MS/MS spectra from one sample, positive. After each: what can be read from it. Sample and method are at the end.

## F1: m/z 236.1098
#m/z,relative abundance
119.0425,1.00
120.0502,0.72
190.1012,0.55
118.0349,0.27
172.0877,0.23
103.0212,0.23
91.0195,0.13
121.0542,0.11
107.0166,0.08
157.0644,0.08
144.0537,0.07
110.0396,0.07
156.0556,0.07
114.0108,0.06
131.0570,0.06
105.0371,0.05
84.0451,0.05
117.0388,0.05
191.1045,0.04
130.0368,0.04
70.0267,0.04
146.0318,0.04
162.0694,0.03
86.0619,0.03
Not annotated. Retention time: 1.1 min.

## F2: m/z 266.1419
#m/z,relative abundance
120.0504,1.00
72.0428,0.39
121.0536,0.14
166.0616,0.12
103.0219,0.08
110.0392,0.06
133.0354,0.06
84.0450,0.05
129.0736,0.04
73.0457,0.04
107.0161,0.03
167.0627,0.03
Likely magnesium adduct ion: MgC13H24NOS+. Confidence 0.54. Retention time: 1.7 min.

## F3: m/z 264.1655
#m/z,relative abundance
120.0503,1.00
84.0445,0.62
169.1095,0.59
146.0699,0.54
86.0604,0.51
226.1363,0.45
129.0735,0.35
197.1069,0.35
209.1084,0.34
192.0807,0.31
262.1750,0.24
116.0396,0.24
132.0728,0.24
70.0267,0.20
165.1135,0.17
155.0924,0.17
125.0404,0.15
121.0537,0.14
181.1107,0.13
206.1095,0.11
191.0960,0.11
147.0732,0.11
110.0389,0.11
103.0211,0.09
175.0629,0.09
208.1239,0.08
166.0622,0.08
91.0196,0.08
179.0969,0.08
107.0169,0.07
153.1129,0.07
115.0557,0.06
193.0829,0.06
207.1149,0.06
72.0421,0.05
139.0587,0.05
No confident match or formula. Retention time: 2.0 min.

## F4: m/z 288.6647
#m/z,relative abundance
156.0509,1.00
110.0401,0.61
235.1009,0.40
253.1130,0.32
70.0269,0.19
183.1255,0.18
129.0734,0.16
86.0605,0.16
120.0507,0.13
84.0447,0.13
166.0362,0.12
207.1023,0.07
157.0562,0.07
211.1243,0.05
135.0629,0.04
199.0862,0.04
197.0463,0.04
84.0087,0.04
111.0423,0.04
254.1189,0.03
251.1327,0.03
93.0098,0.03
Small ions: 86.0605 C4H8NO+, 84.0447 C4H6NO+. Retention time: 2.6 min.

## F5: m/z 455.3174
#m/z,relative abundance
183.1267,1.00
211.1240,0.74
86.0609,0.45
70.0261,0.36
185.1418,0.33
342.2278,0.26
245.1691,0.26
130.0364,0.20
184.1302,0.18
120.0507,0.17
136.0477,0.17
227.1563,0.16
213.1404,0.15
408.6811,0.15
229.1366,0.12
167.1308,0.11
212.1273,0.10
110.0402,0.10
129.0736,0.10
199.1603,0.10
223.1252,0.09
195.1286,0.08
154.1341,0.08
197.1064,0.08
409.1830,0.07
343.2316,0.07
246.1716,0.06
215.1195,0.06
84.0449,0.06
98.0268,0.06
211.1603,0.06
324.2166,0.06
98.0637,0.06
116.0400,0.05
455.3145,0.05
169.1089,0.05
Small ions: 154.1341 C8H16N3+, 84.0449 C4H6NO+. Retention time: 3.3 min.

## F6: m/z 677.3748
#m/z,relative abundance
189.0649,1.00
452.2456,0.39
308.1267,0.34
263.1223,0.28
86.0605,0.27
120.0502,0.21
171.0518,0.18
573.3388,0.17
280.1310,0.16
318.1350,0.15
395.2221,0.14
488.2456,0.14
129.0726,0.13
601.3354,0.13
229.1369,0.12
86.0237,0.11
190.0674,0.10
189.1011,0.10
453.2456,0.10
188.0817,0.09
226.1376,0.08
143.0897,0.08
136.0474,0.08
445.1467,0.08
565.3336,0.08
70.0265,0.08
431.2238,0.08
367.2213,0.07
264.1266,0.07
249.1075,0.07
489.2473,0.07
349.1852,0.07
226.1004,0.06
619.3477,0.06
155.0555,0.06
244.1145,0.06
Small ions: 86.0605 C4H8NO+, 86.0237 C3H4NO2+. Retention time: 4.0 min.

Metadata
Species named by the depositors: Skin microbe isolates
Mass spectrometer: impact HD
Medium: TSB
Extract: SPE HLB, 100% MeOH elution
Material: culture extract of skin isolate
Setting: human skin isolate
Study: Human Skin Microbiome Isolates
Accession: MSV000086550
